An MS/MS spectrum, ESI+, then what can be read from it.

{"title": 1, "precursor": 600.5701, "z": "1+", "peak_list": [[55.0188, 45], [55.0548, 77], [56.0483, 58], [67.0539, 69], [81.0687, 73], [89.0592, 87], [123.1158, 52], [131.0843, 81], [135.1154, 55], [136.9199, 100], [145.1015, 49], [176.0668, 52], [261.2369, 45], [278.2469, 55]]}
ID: Fragments with one fitting formula: 145.1015 C11H13+, 131.0843 C10H11+, 123.1158 C9H15+, 89.0592 C4H9O2+, 81.0687 C6H9+, 67.0539 C5H7+, 55.0548 C4H7+. Possible markers: 89.0592 (polyethylene glycol unit). Formula: undetermined. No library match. RT 905 s.

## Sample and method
Source: Tunicata
MS platform: 6545 Q-TOF LC/MS
Preparation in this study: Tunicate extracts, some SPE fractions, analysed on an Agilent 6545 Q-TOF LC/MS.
Method: Agilent 6545 Q-TOF LC/MS
Material: tunicate
Study: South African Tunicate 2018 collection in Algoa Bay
